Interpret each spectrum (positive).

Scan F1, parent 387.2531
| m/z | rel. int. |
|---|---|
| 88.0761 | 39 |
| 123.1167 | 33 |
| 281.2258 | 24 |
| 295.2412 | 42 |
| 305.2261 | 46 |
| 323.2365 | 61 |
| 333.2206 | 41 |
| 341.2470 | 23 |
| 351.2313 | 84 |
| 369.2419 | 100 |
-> Fragments with one fitting formula: 123.1167 C9H15+, 88.0761 C4H10NO+. No confident formula. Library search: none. Elutes at 225 s.

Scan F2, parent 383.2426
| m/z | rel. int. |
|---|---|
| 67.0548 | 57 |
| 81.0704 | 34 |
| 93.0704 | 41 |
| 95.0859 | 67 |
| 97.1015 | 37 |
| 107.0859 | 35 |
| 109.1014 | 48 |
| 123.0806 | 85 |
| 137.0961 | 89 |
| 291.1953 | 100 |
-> Fragments with one fitting formula: 123.0806 C8H11O+, 109.1014 C8H13+, 107.0859 C8H11+, 97.1015 C7H13+, 95.0859 C7H11+, 93.0704 C7H9+, 81.0704 C6H9+, 67.0548 C5H7+. No confident formula. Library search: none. Elutes at 230 s.

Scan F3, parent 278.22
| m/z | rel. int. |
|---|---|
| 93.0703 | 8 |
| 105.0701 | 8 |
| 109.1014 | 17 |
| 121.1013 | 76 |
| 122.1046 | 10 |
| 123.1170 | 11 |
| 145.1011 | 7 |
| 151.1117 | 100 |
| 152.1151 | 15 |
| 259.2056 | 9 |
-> Ion formula probably C18H29O2+. What was isolated is the M+1 isotope of that ion. Elutes at 230 s.

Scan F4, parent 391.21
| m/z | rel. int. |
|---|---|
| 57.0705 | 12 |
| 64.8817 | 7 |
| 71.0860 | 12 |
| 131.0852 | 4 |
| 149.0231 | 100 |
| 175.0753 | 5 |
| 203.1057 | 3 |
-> Fragments with one fitting formula: 71.0860 C5H11+, 57.0705 C4H9+. No confident formula. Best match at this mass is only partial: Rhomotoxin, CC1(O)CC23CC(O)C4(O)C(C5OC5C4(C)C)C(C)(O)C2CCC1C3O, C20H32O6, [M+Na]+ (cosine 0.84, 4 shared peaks). Elutes at 226 s.

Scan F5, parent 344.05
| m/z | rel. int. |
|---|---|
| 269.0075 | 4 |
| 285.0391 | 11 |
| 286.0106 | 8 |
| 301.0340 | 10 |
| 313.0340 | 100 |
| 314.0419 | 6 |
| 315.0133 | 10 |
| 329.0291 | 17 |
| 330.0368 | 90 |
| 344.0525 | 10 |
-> No confident formula. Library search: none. Elutes at 216 s.

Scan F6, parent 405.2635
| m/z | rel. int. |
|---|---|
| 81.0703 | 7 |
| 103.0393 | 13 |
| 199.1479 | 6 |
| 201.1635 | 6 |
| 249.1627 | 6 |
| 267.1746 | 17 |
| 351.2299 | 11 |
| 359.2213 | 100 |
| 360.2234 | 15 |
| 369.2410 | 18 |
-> Fragments with one fitting formula: 103.0393 C4H7O3+, 81.0703 C6H9+. No confident formula. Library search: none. Elutes at 226 s.

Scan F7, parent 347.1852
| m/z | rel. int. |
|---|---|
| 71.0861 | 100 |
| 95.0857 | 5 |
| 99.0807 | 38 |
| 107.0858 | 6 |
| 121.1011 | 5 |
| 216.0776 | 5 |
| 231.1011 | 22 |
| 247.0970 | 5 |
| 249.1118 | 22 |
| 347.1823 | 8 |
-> Fragments with one fitting formula: 107.0858 C8H11+, 99.0807 C6H11O+, 71.0861 C5H11+. No confident formula. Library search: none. Elutes at 246 s.

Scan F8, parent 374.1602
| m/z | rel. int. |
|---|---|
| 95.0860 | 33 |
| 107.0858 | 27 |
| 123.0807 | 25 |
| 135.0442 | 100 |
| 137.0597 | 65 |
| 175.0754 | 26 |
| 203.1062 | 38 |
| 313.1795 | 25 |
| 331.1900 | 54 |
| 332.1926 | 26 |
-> Fragments with one fitting formula: 123.0807 C8H11O+, 107.0858 C8H11+, 95.0860 C7H11+. No confident formula. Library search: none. Elutes at 239 s.

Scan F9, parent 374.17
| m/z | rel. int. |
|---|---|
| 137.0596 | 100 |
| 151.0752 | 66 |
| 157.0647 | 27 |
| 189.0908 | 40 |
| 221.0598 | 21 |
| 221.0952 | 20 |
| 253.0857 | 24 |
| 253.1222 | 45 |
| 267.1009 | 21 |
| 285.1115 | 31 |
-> No confident formula. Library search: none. Elutes at 219 s.

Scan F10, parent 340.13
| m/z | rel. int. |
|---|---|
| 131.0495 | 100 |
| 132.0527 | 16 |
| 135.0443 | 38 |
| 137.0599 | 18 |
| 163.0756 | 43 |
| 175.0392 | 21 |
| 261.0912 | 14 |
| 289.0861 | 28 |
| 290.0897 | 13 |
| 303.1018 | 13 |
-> No confident formula. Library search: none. Elutes at 238 s.

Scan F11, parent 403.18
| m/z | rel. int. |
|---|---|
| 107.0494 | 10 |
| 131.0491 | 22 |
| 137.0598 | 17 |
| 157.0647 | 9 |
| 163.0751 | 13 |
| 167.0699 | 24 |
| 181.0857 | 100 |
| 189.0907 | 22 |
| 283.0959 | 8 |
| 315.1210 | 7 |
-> Fragments with one fitting formula: 107.0494 C7H7O+. No confident formula. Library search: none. Elutes at 226 s.

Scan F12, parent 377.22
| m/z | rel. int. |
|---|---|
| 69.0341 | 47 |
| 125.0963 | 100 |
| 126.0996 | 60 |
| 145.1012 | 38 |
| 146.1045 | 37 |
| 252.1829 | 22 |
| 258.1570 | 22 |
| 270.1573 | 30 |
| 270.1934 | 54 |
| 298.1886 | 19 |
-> Fragments with one fitting formula: 145.1012 C11H13+, 125.0963 C8H13O+, 69.0341 C4H5O+. No confident formula. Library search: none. Elutes at 235 s.

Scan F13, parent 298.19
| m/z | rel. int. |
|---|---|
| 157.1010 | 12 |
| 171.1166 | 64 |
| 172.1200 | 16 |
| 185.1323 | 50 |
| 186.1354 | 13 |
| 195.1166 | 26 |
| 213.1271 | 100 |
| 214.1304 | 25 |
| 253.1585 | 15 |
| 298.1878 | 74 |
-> Fragments with one fitting formula: 171.1166 C13H15+, 157.1010 C12H13+. No confident formula. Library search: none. Elutes at 215 s.

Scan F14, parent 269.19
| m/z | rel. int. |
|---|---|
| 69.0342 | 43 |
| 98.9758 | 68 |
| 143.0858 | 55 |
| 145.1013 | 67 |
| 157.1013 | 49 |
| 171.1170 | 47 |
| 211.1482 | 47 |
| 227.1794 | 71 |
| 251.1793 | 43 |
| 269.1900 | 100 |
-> Fragments with one fitting formula: 171.1170 C13H15+, 157.1013 C12H13+, 145.1013 C11H13+, 143.0858 C11H11+, 69.0342 C4H5O+. No confident formula. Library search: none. Elutes at 236 s.

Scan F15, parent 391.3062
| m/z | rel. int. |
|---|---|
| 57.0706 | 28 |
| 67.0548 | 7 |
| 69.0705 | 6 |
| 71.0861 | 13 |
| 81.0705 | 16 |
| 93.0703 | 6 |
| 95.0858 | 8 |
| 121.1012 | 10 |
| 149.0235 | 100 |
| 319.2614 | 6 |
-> Fragments with one fitting formula: 95.0858 C7H11+, 93.0703 C7H9+, 81.0705 C6H9+, 71.0861 C5H11+, 69.0705 C5H9+, 67.0548 C5H7+, 57.0706 C4H9+. No confident formula. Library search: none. Elutes at 236 s.

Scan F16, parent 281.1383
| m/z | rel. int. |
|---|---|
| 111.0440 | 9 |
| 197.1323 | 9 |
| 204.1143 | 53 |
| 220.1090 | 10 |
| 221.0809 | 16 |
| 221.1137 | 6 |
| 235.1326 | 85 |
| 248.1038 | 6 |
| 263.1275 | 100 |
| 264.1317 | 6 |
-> Probably not a sample metabolite as such: calcium adduct ion, CaC9H25N2O5+. Elutes at 241 s.

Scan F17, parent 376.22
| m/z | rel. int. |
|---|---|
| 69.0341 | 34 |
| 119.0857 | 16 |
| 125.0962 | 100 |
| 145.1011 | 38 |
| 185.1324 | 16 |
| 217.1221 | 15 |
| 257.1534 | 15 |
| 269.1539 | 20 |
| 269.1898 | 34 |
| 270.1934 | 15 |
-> Composition C22H31O5+; not identified further. What was isolated is the M+1 isotope of that ion. Elutes at 234 s.

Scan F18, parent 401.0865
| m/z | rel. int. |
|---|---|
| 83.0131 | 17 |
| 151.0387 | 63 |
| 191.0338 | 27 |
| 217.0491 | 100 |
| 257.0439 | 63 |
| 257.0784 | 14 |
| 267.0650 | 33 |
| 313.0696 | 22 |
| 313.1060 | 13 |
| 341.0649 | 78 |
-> Fragments with one fitting formula: 83.0131 C4H3O2+. No confident formula. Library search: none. Elutes at 224 s.

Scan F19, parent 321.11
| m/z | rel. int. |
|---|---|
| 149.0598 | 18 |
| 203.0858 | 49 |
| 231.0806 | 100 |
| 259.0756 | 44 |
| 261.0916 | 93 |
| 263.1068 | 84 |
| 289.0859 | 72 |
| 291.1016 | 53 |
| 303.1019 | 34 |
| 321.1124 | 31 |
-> No confident formula. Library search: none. Elutes at 239 s.

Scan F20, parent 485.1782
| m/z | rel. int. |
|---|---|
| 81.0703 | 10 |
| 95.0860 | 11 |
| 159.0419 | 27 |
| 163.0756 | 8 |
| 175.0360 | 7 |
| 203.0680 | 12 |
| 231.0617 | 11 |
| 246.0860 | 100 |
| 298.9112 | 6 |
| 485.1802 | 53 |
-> Fragments with one fitting formula: 95.0860 C7H11+, 81.0703 C6H9+. No confident formula. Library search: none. Elutes at 231 s.

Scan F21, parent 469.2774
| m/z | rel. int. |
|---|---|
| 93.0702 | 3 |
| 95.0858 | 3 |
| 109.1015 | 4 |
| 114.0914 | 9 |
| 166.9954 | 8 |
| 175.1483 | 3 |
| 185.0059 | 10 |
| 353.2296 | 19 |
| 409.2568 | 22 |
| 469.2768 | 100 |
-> Fragments with one fitting formula: 114.0914 C6H12NO+, 109.1015 C8H13+, 95.0858 C7H11+, 93.0702 C7H9+. No confident formula. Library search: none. Elutes at 232 s.

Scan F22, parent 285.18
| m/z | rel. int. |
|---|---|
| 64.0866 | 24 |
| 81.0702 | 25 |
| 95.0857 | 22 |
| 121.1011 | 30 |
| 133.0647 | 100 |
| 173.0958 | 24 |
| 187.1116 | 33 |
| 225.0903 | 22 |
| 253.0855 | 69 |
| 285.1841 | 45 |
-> Fragments with one fitting formula: 95.0857 C7H11+, 81.0702 C6H9+. No confident formula. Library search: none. Elutes at 226 s.

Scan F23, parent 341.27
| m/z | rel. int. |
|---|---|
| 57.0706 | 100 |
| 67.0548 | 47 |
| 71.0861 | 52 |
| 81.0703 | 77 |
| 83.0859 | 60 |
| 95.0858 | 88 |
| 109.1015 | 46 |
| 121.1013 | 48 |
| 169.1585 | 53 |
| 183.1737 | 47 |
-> Fragments with one fitting formula: 109.1015 C8H13+, 95.0858 C7H11+, 83.0859 C6H11+, 81.0703 C6H9+, 71.0861 C5H11+, 67.0548 C5H7+, 57.0706 C4H9+. No confident formula. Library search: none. Elutes at 222 s.

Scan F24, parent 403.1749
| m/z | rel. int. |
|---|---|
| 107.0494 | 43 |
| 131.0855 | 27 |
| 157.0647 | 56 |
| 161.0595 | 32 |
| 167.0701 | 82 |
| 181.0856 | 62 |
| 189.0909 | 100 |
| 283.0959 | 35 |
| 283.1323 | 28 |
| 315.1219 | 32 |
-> Fragments with one fitting formula: 131.0855 C10H11+, 107.0494 C7H7O+. No confident formula. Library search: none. Elutes at 216 s.

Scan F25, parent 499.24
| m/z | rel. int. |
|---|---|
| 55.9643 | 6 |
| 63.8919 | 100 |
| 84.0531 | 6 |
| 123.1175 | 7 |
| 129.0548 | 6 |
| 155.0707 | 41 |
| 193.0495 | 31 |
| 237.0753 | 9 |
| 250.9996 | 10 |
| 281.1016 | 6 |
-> Fragments with one fitting formula: 155.0707 C8H11O3+, 129.0548 C6H9O3+, 123.1175 C9H15+. No confident formula. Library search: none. Elutes at 234 s.

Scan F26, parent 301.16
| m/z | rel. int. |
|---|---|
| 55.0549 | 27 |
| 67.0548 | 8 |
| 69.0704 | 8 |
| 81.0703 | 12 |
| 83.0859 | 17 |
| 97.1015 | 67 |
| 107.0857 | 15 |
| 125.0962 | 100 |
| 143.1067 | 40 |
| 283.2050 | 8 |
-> Fragments with one fitting formula: 143.1067 C8H15O2+, 125.0962 C8H13O+, 107.0857 C8H11+, 97.1015 C7H13+, 83.0859 C6H11+, 81.0703 C6H9+, 69.0704 C5H9+, 67.0548 C5H7+, 55.0549 C4H7+. No confident formula. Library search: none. Elutes at 221 s.

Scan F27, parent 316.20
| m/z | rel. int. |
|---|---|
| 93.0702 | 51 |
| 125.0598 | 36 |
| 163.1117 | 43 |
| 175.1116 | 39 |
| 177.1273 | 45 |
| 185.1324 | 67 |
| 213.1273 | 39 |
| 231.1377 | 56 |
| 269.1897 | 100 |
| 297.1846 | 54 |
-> Fragments with one fitting formula: 125.0598 C7H9O2+, 93.0702 C7H9+. No confident formula. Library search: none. Elutes at 217 s.

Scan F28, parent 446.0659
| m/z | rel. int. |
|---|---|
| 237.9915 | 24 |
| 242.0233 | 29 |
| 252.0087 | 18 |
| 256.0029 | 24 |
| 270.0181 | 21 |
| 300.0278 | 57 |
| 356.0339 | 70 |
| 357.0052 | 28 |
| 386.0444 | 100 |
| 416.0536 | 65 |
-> Reads as metal adduct ion. Elutes at 230 s.

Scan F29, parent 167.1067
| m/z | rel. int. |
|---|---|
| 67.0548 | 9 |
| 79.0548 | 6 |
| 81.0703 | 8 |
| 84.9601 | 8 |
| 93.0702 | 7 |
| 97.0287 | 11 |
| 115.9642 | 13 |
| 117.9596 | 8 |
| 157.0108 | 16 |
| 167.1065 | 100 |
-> Fragments with one fitting formula: 97.0287 C5H5O2+, 93.0702 C7H9+, 81.0703 C6H9+, 79.0548 C6H7+, 67.0548 C5H7+. No confident formula. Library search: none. Elutes at 245 s.

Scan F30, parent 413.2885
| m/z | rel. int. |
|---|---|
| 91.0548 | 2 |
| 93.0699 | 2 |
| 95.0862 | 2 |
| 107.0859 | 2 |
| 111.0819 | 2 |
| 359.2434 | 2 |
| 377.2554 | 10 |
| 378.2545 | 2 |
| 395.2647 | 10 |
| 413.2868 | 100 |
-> Fragments with one fitting formula: 107.0859 C8H11+, 95.0862 C7H11+, 93.0699 C7H9+, 91.0548 C7H7+. No confident formula. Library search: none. Elutes at 237 s.

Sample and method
Organism or sample type: Euphorbiaceae
Mass spectrometer: Q-Exactive Plus
Study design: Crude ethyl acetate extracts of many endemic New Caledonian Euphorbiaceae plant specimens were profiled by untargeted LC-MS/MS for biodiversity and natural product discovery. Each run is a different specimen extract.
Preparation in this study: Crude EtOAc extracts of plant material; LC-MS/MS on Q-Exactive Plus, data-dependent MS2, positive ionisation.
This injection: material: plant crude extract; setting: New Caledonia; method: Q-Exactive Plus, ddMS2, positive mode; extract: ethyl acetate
Project: New Caledonian Euphorbiaceae part2
